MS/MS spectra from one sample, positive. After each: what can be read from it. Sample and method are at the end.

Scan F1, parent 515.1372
strong (>30%): 515.1373 [C20H28NaO14+ precursor]
medium (5-30%): 339.1050 [C14H20NaO8+] 347.0940 348.0991
weak (<5%): 349.0979 353.0839 [C14H18NaO9+]
-> Ion C20H28NaO14+, likely [M+Na]+ of C20H28O14; structure open. Elutes at 0.6 min.

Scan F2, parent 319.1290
strong (>30%): 229.0959 [C13H13N2O2+ (C3H6O3 lost)] 257.0909 [C14H13N2O3+ (C2H6O2 lost)] 301.1179 [C16H17N2O4+ (H2O lost)]
medium (5-30%): 160.0755 [C10H10NO+] 187.0863 [C11H11N2O+] 228.0650 [C13H10NO3+ (C3H9NO2 lost)] 239.0817 [C14H11N2O2+ (C2H8O3 lost)] 253.0965 [C15H13N2O2+ (CH6O3 lost)] 258.0940 302.1198 319.1286 [C16H19N2O5+ precursor]
weak (<5%): 140.0662 146.0600 159.0607 185.0706 [C11H9N2O+] 186.0737 226.1118 230.1024 [C10H16NO5+ (C6H3N lost)] 231.0771 240.0869 [C11H14NO5+ (C5H5N lost)] 241.0984 254.1002 255.1136 269.0854 271.0993 283.1079 303.1223
-> Ion C16H19N2O5+, likely [M+H]+ of C16H18N2O5; structure open. Elutes at 0.7 min.

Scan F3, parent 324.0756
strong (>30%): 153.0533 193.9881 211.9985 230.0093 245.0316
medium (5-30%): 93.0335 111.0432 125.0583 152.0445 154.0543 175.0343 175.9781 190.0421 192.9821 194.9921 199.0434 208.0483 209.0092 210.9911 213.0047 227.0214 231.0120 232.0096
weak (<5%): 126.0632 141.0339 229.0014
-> Fragments with one fitting formula: 152.0445 C6H6N3O2+. Formula candidates: C11H18NO8S+ (score 0.21, explains 87%). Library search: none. Elutes at 2.8 min.

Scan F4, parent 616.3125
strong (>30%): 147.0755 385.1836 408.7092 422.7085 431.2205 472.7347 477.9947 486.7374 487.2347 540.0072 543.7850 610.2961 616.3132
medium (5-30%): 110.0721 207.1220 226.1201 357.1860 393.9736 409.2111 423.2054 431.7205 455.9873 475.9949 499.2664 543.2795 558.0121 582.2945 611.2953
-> Fragments with one fitting formula: 147.0755 C5H11N2O3+. No formula scored well. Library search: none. Elutes at 3.0 min.

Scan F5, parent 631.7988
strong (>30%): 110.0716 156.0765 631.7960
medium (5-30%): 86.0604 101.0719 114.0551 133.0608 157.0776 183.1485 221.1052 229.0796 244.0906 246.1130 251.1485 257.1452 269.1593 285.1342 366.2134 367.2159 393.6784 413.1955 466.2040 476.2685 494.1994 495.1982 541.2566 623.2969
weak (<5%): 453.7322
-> Fragments with one fitting formula: 114.0551 C5H8NO2+, 86.0604 C4H8NO+. No formula scored well. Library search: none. Elutes at 3.4 min.

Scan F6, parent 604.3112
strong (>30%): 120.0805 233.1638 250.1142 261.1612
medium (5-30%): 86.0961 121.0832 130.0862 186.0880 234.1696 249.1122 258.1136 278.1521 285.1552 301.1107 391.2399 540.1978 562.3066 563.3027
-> Fragments with one fitting formula: 120.0805 C8H10N+, 86.0961 C5H12N+. Possible markers: 120.0805 (phenylalanine immonium), 86.0961 (leucine or isoleucine immonium). No formula scored well. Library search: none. Elutes at 3.6 min.

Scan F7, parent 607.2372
strong (>30%): 445.1843 607.2369 [C28H40NaO13+ precursor]
medium (5-30%): 189.0495 444.1743 [C22H29NaO8+•] 446.1895
-> Tentatively COc1cc(CC(CO)C(CO)Cc2cc(OC)c(OC3OC(CO)C(O)C(O)C3O)c(OC)c2)cc(OC)c1O or a related isomer (C28H40O13, [M+Na]+). Class: Lignan glycosides. Elutes at 3.7 min.
Ranked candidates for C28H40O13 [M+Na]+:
  0.41 COc1cc(CC(CO)C(CO)Cc2cc(OC)c(OC3OC(CO)C(O)C(O)C3O)c(OC)c2)cc(OC)c1O
  0.18 COc1cc(CC(CO)C(COC2OC(CO)C(O)C(O)C2O)Cc2cc(OC)c(O)c(OC)c2)cc(OC)c1O
  0.03 COCC(Cc1cc(OC)c(O)c(OC)c1)C(COC1OC(CO)C(O)C(O)C1O)Cc1cc(O)c(O)c(OC)c1
  0.38 something else

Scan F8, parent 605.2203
strong (>30%): 605.2194 [C28H38NaO13+ precursor]
medium (5-30%): 442.1591 [C22H27NaO8+•] 443.1679
weak (<5%): 185.0391 189.0519 [C9H10NaO3+] 249.1114 [C14H17O4+] 250.1180 251.1130 [C10H19O7+] 427.1359 [C21H24NaO8+] 444.1700 477.1469
-> Tentatively Tortoside B (Manglieside E), COc1cc(C2OCC(Cc3cc(OC)c(OC4OC(CO)C(O)C(O)C4O)c(OC)c3)C2CO)cc(OC)c1O or a related isomer (C28H38O13, [M+Na]+). Elutes at 3.8 min.
Ranked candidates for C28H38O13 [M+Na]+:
  0.19 Tortoside B (Manglieside E), COc1cc(C2OCC(Cc3cc(OC)c(OC4OC(CO)C(O)C(O)C4O)c(OC)c3)C2CO)cc(OC)c1O
  0.15 5,5'-Dimethoxylariciresinol 4-O-glucoside, COc1cc(CC2COC(c3cc(OC)c(OC4OC(CO)C(O)C(O)C4O)c(OC)c3)C2CO)cc(OC)c1O
  0.07 COc1cc(C2CC(CO)C(Cc3cc(OC)c(OC4OC(CO)C(O)C(O)C4O)c(OC)c3)O2)cc(OC)c1O
  0.59 something else

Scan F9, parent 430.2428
strong (>30%): 159.0649 [C7H11O4+ (piece *CCOC(=O)CCC(=O)OC)] 216.1231 [C10H18NO4+]
medium (5-30%): 115.0394 [C5H7O3+ (piece *C(=O)CCC(=O)OC)] 123.1180 217.1241 430.2442 [C21H36NO8+ precursor]
weak (<5%): 84.0817 99.0437 [C5H7O2+] 102.0927 176.0925 242.1376 [C12H20NO4+]
-> Likely COC(=O)CCC(=O)OCCN1C(C)(C)CC(OC(=O)CCC(=O)OC)CC1(C)C (C21H35NO8, [M+H]+). Class: Carboxylic acids and derivatives. Elutes at 3.9 min.
Ranked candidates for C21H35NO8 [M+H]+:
  0.78 COC(=O)CCC(=O)OCCN1C(C)(C)CC(OC(=O)CCC(=O)OC)CC1(C)C
  0.22 something else

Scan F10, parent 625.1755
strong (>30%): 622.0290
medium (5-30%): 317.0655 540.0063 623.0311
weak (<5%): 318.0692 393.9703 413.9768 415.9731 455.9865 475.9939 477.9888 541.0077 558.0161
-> The ion is C28H33O16+. Some main peaks are unassigned, so the spectrum may be mixed. Elutes at 4.0 min.

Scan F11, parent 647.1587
strong (>30%): 647.1571 [C28H32NaO16+ precursor]
medium (5-30%): 317.0637 331.1002 338.0414 [C18H10O7+•] 339.0453
weak (<5%): 318.0691 332.1053 333.1077 341.0757 [C20H14NaO4+] 355.0119 391.0327 433.0457 499.0549 501.0992 [C22H22NaO12+] 517.0664 644.0159 645.1209
-> Ion C28H32NaO16+, likely [M+Na]+ of C28H32O16; structure open. Class: Flavonoids. Elutes at 4.0 min.
Ranked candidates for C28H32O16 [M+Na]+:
  0.06 Isorhamnetin 3-O-neohesperidoside, COc1cc(-c2oc3cc(O)cc(O)c3c(=O)c2OC2OC(CO)C(O)C(O)C2OC2OC(C)C(O)C(O)C2O)ccc1O
  0.04 7-O-Methylrutin, COc1cc(O)c2c(=O)c(OC3OC(COC4OC(C)C(O)C(O)C4O)C(O)C(O)C3O)c(-c3ccc(O)c(O)c3)oc2c1
  0.90 something else

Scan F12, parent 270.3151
strong (>30%): 158.1902 [C10H24N+] 270.3149 [C18H40N+ precursor]
weak (<5%): 130.9998 149.0153 156.1734 [C10H22N+] 159.1955 167.0201
-> Likely Dimethyldioctylammonium, CCCCCCCC[N+](C)(C)CCCCCCCC (C18H40N, [M]+). Elutes at 6.7 min.
Ranked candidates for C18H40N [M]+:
  0.83 Dimethyldioctylammonium, CCCCCCCC[N+](C)(C)CCCCCCCC
  0.17 something else

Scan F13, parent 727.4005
strong (>30%): 467.3732 [C28H51O5+]
medium (5-30%): 109.1009 [C8H13+] 155.1040 173.1157 [C9H17O3+] 184.0726 [C9H12O4+•] 239.2360 [C16H31O+] 313.2749 [C19H37O3+] 468.3781 469.3742
weak (<5%): 110.1048
-> Probably PI 25:1;O, C34H63O14P, as [M+H]+. Elutes at 7.7 min.

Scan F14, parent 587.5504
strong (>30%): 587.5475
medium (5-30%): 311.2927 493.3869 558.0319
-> The ion is C36H72N2NaO2+. Another ion of the same compound would help confirm this. Elutes at 8.9 min.

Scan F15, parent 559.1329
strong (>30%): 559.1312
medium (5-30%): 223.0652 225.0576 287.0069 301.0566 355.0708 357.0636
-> Likely siloxane background ion. A better scan would help confirm this. Elutes at 8.9 min.

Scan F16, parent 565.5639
strong (>30%): 282.2795 [C18H36NO+] 310.3093 [C20H40NO+]
medium (5-30%): 281.2936 [C18H37N2+] 283.2833 299.3060 [C18H39N2O+] 309.3302 311.3167 327.3378 [C20H43N2O+] 328.3359 565.5647 [C36H73N2O2+ precursor]
-> Tentatively N-[2-(hexadecanoylamino)ethyl]octadecanamide, CCCCCCCCCCCCCCCCCC(=O)NCCNC(=O)CCCCCCCCCCCCCCC or a related isomer (C36H72N2O2, [M+H]+). Class: Fatty Acyls. Elutes at 9.0 min.
Ranked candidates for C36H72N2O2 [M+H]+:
  0.52 N-[2-(hexadecanoylamino)ethyl]octadecanamide, CCCCCCCCCCCCCCCCCC(=O)NCCNC(=O)CCCCCCCCCCCCCCC
  0.48 something else

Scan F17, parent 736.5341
strong (>30%): 736.5342 [C40H75NNaO9+ precursor]
weak (<5%): 203.0516 [C6H12NaO6+] 482.3101 483.3184 556.4732
-> Best ion formula, uncertain: C40H75NNaO9+. Class: Sphingolipids. Elutes at 9.9 min.

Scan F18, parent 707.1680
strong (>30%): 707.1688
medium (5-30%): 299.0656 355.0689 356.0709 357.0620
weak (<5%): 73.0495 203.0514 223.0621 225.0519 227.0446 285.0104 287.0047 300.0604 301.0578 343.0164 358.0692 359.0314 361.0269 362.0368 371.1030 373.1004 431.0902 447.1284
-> Likely siloxane background ion. A better scan would help confirm this. Elutes at 10.0 min.

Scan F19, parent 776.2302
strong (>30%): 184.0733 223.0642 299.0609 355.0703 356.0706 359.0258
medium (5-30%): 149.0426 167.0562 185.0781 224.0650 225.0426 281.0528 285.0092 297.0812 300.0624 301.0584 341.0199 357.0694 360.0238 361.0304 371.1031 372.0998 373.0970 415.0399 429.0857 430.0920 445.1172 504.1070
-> Likely siloxane background ion. Elutes at 10.5 min.

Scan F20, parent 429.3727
strong (>30%): 165.0904 [C10H13O2+]
medium (5-30%): 135.0806 [C9H11O+] 137.0950 [C9H13O+] 149.0958 [C10H13O+] 163.1115 [C11H15O+] 166.0939 177.0906 [C11H13O2+] 191.1058 [C12H15O2+] 205.1212 [C13H17O2+] 219.1381 [C14H19O2+] 233.1537 [C15H21O2+] 429.3729 [C29H49O2+ precursor]
weak (<5%): 95.0858 109.1003 139.0747 151.0740 159.1152 173.1316 175.1117 [C12H15O+] 177.1261 187.1117 189.1272 201.1269 203.1072 215.1416 247.1666 261.1840 275.2012
-> Ion C29H49O2+, likely [M+H]+ of C29H48O2; structure open. Class: Prenol lipids. Elutes at 10.7 min.
Ranked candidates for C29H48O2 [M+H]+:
  0.30 C=C(C)CCCC(C)CCCC(C)CCCC1(C)CCc2c(C)c(O)c(C)c(C)c2O1
  0.03 C=C(C)C(CCC(C)CCCC(C)C)CCC1(C)CCc2c(C)c(O)c(C)c(C)c2O1
  0.67 something else

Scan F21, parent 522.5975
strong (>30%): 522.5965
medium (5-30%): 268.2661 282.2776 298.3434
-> Best ion formula, uncertain: C36H76N+. A better scan would help confirm this. Elutes at 11.5 min.

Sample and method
Source given for the study: food fermentation metagenome
Instrument: maXis
Preparation in this study: Standard ethanol extraction; C18 reversed-phase UHPLC; Bruker maXis Impact QTOF, positive mode data-dependent MS/MS.
Sample metadata: method: C18 UHPLC, positive mode, maXis Impact; beverage type: plant; material: vanilla almond pressed juicery; extract: ethanol
Study: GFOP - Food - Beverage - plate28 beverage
Tags: food, beverage, GFOP
MassIVE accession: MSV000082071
